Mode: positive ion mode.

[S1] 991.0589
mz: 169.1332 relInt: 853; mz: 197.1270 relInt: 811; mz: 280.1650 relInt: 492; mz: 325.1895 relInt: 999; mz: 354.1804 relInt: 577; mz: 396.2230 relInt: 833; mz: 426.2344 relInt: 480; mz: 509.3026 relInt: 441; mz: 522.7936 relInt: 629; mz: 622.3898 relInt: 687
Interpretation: No confident formula. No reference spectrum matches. It comes off at 4.5 min.

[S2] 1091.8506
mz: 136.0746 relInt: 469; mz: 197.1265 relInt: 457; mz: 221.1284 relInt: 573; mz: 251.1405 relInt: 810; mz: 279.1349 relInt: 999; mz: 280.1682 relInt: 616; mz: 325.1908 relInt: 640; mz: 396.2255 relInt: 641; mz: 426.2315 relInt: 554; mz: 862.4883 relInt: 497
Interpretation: No confident formula. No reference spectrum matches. It comes off at 4.5 min.

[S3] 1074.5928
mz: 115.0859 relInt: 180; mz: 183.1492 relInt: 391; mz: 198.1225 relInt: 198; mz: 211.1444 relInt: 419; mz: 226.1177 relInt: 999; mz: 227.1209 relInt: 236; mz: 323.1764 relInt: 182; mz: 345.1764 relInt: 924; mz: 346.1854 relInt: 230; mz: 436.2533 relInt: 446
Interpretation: Small ions: 115.0859 C5H11N2O+. No confident formula. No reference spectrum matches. It comes off at 4.8 min.

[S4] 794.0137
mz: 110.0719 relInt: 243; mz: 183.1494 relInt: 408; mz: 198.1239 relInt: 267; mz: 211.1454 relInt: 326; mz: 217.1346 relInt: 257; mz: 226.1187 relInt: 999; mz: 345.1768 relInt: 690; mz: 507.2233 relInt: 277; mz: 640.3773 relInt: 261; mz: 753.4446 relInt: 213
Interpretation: No confident formula. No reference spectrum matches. It comes off at 4.9 min.

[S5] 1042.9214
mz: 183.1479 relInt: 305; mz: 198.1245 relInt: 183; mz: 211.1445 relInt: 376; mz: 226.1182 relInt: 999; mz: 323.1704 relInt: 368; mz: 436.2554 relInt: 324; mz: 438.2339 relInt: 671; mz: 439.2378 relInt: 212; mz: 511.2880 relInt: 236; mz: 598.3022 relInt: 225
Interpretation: No confident formula. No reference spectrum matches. It comes off at 5.0 min.

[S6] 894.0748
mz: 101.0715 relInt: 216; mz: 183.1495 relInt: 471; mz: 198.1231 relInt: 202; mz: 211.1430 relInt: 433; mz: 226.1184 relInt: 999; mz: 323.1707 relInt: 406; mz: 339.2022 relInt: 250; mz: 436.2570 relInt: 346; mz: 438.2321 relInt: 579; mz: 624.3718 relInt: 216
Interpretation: Small ions: 101.0715 C4H9N2O+. No confident formula. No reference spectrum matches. It comes off at 5.0 min.

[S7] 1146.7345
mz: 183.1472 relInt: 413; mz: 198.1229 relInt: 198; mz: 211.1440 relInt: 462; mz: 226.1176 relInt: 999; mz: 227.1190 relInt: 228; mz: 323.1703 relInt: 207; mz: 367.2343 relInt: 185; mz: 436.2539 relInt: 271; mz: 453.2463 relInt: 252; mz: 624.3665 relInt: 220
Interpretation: No confident formula. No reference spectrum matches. It comes off at 5.0 min.

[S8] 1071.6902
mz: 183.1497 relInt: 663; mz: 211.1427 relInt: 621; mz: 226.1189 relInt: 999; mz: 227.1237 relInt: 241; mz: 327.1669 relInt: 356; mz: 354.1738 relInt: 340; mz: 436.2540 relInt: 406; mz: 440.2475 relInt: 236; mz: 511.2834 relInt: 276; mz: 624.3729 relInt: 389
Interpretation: No confident formula. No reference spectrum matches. It comes off at 5.2 min.

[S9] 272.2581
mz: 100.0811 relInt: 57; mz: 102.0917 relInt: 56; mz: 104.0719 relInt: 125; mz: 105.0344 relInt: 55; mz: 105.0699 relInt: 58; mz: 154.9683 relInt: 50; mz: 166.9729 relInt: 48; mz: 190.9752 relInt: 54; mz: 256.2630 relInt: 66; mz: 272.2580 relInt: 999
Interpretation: Ion formula C16H34NO2+; adduct and structure open. It comes off at 5.4 min.

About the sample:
Species: Homo sapiens
MS platform: maXis
Sample: method: positive ESI, C18 RP-UPLC, maXis Impact, 5 uL injection; extract: methanol-water (4:1); material: breast milk; clinical group: healthy
MassIVE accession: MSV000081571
